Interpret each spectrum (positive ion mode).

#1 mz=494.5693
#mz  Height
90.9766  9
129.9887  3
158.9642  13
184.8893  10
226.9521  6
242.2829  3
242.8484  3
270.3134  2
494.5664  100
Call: Likely inorganic or metal-containing ion. A better scan would help confirm this. Elutes at 9.7 min.

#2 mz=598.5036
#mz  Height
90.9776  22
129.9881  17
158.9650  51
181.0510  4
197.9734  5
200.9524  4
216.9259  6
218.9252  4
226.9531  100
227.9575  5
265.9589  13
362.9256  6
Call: Likely inorganic or metal-containing ion. Elutes at 10.7 min.

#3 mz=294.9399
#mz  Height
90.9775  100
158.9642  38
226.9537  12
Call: Likely inorganic or metal-containing ion. Elutes at 11.3 min.

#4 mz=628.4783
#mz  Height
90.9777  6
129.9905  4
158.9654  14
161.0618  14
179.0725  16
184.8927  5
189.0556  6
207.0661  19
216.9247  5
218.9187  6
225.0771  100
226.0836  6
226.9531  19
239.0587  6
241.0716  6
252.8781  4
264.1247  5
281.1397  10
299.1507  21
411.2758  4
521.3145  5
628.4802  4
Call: C35H66NO8+; most likely C35H62O8 as [M+NH4]+. No structure assigned. Elutes at 9.7 min.

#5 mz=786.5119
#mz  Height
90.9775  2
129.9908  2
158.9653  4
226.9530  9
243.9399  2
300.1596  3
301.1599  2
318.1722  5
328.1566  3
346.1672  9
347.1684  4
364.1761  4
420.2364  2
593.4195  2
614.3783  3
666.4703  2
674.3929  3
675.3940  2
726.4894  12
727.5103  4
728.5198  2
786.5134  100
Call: Neutral losses: C2H4O2 to 726.4894. Tentatively the lipid PS 35:5 (C41H70NO10P, [M+NH4]+). What was isolated is the M+1 isotope of that ion. Elutes at 9.7 min.

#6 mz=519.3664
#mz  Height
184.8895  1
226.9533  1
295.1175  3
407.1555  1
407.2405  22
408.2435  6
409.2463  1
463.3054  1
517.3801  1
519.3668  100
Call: C29H52NaO6+; most likely C29H52O6 as [M+Na]+. No structure assigned. A better scan would help confirm this. Elutes at 9.8 min.

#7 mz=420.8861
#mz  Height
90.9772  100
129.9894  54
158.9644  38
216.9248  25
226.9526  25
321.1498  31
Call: Likely inorganic or metal-containing ion. A better scan would help confirm this. Elutes at 11.5 min.

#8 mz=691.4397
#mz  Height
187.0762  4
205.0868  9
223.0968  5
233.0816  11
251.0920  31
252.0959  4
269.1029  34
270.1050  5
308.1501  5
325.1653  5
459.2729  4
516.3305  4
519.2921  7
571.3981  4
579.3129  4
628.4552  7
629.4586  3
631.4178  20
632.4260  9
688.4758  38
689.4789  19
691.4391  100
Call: Neutral losses: C2H4O2 to 631.4178. C37H64NaO10+; most likely C37H64O10 as [M+Na]+. No structure assigned. A better scan would help confirm this. Elutes at 9.6 min.

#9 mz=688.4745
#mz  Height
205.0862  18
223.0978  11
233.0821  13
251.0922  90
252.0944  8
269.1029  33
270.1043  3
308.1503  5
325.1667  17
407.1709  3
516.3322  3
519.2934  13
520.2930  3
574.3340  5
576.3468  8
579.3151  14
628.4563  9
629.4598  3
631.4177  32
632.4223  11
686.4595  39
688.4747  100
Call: Neutral losses: C2H4O2 to 628.4563. Tentative formulas, best first: C40H67NO6P+ (92% of fragment height). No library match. Elutes at 9.6 min.

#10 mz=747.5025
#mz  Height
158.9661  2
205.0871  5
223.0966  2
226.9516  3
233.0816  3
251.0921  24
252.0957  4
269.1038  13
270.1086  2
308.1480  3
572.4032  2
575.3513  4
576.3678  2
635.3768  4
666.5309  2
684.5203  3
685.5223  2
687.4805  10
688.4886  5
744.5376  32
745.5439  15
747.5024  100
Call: Neutral losses: C2H4O2 to 687.4805. Ion formula probably C41H72NaO10+. Elutes at 10.4 min.

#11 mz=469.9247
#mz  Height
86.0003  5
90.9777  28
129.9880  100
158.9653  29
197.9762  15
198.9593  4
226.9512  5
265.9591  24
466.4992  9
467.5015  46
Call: Likely inorganic or metal-containing ion. Elutes at 12.0 min.

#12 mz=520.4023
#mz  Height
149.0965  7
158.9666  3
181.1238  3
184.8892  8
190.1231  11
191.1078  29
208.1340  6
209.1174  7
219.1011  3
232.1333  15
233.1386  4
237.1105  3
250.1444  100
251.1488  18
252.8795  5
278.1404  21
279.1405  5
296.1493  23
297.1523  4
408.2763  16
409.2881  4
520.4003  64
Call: Tentative formulas, best first: C31H54NO5+ (78% of fragment height). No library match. Elutes at 9.6 min.

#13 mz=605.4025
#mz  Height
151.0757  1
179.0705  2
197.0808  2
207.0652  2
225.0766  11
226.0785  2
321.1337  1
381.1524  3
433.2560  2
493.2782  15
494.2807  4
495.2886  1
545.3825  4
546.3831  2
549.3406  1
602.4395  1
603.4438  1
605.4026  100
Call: Neutral losses: C2H4O2 to 545.3825. Ion formula probably C33H58NaO8+. Elutes at 9.6 min.

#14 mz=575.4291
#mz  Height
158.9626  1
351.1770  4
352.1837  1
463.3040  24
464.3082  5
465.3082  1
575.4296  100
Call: Tentative formulas, best first: C42H55O+ (86% of fragment height); C30H59N2O8+ (86% of fragment height). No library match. Elutes at 10.7 min.

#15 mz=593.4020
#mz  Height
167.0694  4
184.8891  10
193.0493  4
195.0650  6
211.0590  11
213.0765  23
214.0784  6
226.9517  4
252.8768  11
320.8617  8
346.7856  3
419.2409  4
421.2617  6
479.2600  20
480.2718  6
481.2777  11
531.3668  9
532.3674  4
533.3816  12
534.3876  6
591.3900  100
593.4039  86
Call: Neutral losses: C2H4O2 to 533.3816. C32H58NaO8+; most likely C32H58O8 as [M+Na]+. No structure assigned. Elutes at 9.6 min.

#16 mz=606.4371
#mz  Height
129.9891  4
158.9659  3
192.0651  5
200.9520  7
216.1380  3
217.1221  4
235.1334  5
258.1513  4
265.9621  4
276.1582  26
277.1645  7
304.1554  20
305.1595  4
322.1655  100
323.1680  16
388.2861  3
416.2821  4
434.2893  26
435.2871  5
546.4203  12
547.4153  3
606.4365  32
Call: Neutral losses: C2H4O2 to 546.4203. Tentative formulas, best first: C35H60NO7+ (86% of fragment height). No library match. Elutes at 9.5 min.

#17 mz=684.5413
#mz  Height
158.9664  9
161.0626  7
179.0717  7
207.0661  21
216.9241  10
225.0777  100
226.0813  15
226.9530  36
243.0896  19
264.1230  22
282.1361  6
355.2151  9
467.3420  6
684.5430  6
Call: Ion formula probably C39H74NO8+. Elutes at 10.5 min.

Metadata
Organisms in the study include: Mus musculus, Trypanosoma cruzi
Instrument: impact
Run details: method: LC-MS C18 positive ESI, maXis Impact
